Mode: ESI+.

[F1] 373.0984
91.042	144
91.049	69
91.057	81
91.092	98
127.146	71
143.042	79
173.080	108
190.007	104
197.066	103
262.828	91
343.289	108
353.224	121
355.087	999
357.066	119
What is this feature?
Neutral losses: H2O to 355.087, C6H8O6 to 197.066. Tentative formulas, best first: C13H17N4O9+, score 0.74. The first would be C13H16N4O9 as [M+H]+. Assuming C13H17N4O9+: assigned ions: 357.066 C12H13N4O9+, 355.087 C13H15N4O8+, 197.066 C7H9N4O3+, 173.080 C8H13O4+. Retention time: 3.0 min.

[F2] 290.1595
85.028	183	C4H5O2+
91.044	111
91.049	82
91.077	81
91.093	73
91.125	92
101.023	544	C4H5O3+
129.054	999	C6H9O3+
143.029	81
147.065	328	C6H11O4+
185.044	195
189.995	87
190.101	89
231.086	881	C10H15O6+ (C3H9N lost)
What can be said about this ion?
Ion formula C13H24NO6+; adduct and structure open. This scan alone may not settle the call. Estimated probability 0.92. Retention time: 3.8 min.

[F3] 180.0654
90.986	93
90.993	100
91.005	90
91.011	139
91.018	116
91.043	129
91.049	159
91.099	100
91.124	118
105.033	999	C7H5O+ (C2H5NO2 lost)
127.106	124
127.159	144
143.032	90
162.054	199	C9H8NO2+ (H2O lost)
Annotation?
Tentatively Hippuric acid, O=C(O)CNC(=O)c1ccccc1 or a related isomer (C9H9NO3, [M+H]+). Estimated probability 0.61. Retention time: 8.6 min.

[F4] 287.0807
90.949	117
90.961	151
90.986	169
90.991	115
91.007	117
91.031	126
127.075	160	C7H11O2+
127.107	121
177.067	999	C7H14O3P+
189.800	148
189.876	126
189.918	113
189.995	117
262.830	141
Identity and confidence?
Best ion formula, uncertain: C9H21O6P2+. Estimated probability 0.54. Retention time: 11.3 min.
Ranked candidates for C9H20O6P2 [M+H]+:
CCC1(COP(C)(=O)OC)COP(C)(=O)OC1: 38%
not listed: 62%

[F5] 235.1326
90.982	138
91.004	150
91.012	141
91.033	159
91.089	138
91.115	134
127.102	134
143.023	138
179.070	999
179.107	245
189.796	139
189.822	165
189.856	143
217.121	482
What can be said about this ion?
Likely formula C14H18O3 ([M+H]+, ion C14H19O3+). Much of the strong signal is not assigned to this ion. Retention time: 9.9 min.

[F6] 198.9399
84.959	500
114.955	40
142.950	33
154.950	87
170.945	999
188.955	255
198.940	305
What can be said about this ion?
Reads as inorganic or metal-containing ion. Estimated probability 0.80. Retention time: 0.8 min.

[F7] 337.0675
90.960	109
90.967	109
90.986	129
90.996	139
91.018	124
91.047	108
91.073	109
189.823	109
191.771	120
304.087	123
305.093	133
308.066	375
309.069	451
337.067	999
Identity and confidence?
Best ion formula, uncertain: C23H13OS+. This scan alone may not settle the call. Retention time: 11.0 min.

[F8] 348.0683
91.049	104
91.064	64
91.070	89
91.075	71	C4H11O2+
91.098	79
172.036	999	C8H7NNaO2+
189.949	65
190.024	68
190.064	62
190.138	75
190.213	67
262.825	65
330.167	60
343.277	59
What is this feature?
Best ion formula, uncertain: C14H15NNaO8+. This ion alone may not settle the call. Estimated probability 0.70. Retention time: 3.8 min.

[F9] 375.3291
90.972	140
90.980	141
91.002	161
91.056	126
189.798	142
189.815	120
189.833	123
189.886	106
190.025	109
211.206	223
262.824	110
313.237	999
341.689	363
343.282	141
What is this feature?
No annotation. Retention time: 10.8 min.

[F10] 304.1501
70.921	121
91.039	132	C3H7O3+
91.044	128
91.053	127	C7H7+
91.077	176
91.082	146
91.104	141
132.101	134	C6H14NO2+
189.987	150
240.134	338	C11H18N3O3+ (CH2O2 + H2O lost)
258.144	197	C11H20N3O4+ (CH2O2 lost)
262.836	129
268.128	265	C12H18N3O4+ (2 H2O lost)
286.139	999	C12H20N3O5+ (H2O lost)
Best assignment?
Best ion formula, uncertain: C12H22N3O6+. This scan alone may not settle the call. Estimated probability 0.86. Retention time: 3.5 min.
Ranked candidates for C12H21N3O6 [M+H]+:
1,3,5-tris(2-hydroxypropyl)-1,3,5-triazinane-2,4,6-trione, CC(O)Cn1c(=O)n(CC(C)O)c(=O)n(CC(C)O)c1=O: 12%
not listed: 88%

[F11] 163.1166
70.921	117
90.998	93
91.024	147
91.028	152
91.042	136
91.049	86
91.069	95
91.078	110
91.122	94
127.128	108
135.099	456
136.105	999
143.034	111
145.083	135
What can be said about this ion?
Neutral losses: HCN to 136.105. Retention time: 3.7 min.

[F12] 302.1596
91.067	228
91.081	144
91.117	178
113.059	320	C6H9O2+
141.054	150	C7H9O3+
143.031	157
189.984	171
190.020	152
190.056	142
190.170	164
197.080	580	C10H13O4+
225.075	999	C11H13O5+ (C3H11NO lost)
243.085	800	C11H15O6+ (C3H9N lost)
262.821	146
What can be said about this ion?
Best ion formula, uncertain: C14H24NO6+. This scan alone may not settle the call. Estimated probability 0.88. Retention time: 2.6 min.

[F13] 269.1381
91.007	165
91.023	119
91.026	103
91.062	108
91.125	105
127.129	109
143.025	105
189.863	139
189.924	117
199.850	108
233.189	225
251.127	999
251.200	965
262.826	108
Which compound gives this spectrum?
Best ion formula, uncertain: C14H21O5+. Much of the strong signal is not assigned to this ion. Retention time: 8.6 min.

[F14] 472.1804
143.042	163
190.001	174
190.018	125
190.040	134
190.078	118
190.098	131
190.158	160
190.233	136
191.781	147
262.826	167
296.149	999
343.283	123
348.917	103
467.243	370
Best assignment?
Best ion formula, uncertain: C21H30NO11+. Retention time: 2.7 min.

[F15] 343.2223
90.988	39
91.013	57
94.028	63	C5H4NO+
112.039	132	C5H6NO2+
112.111	46	C7H14N+
140.107	77	C8H14NO+
144.101	120	C7H14NO2+
164.107	68	C10H14NO+
182.117	250	C10H16NO2+
189.917	38
200.128	999	C10H18NO3+
214.070	82	C9H12NO5+
266.137	54	C14H20NO4+ (C3H11NO lost)
284.149	578	C14H22NO5+ (C3H9N lost)
Best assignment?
Likely formula C17H30N2O5 ([M+H]+, ion C17H31N2O5+). Class: Fatty Acyls. Estimated probability 0.72. Retention time: 6.3 min.

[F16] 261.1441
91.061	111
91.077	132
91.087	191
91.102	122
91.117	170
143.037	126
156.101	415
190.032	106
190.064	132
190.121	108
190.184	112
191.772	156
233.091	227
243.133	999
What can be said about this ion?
Likely formula C11H20N2O5 ([M+H]+, ion C11H21N2O5+). Retention time: 2.3 min.

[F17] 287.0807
91.016	71
91.026	60
91.039	69	C3H7O3+
91.047	76
91.068	51
91.098	55
127.150	60
143.040	55
177.067	999	C7H14O3P+
189.894	57
189.928	72
190.042	51
191.777	56
262.830	60
What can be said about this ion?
Best ion formula, uncertain: C9H21O6P2+. Estimated probability 0.57. Retention time: 1.7 min.
Ranked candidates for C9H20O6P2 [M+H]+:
CCC1(COP(C)(=O)OC)COP(C)(=O)OC1: 45%
not listed: 55%

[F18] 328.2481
90.975	39
91.008	27
91.057	31
91.082	25
91.106	25
127.074	25
127.150	33
149.132	163	C11H17+
167.142	106	C11H19O+
189.850	38
189.946	27
189.965	30
262.820	27
269.174	999	C15H25O4+ (C3H9N lost)
Identity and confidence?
Ion formula C18H34NO4+; adduct and structure open. This scan alone may not settle the call. Estimated probability 0.94. Retention time: 8.6 min.

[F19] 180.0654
70.921	59
91.002	52
91.009	84
91.016	59
91.028	65
91.029	65
91.037	74
91.059	68
91.114	76
105.033	999	C7H5O+ (C2H5NO2 lost)
127.111	58
127.138	57
143.037	64
162.055	264	C9H8NO2+ (H2O lost)
Which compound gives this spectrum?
Tentatively Hippuric acid, O=C(O)CNC(=O)c1ccccc1 or a related isomer (C9H9NO3, [M+H]+). Estimated probability 0.62. Retention time: 7.0 min.

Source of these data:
Species: Homo sapiens
MS platform: LTQ Orbitrap
Treatment: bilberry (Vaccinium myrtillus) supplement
Material: urine
Time: 0 min
Method: positive ionization, DDA, LTQ Orbitrap
Title: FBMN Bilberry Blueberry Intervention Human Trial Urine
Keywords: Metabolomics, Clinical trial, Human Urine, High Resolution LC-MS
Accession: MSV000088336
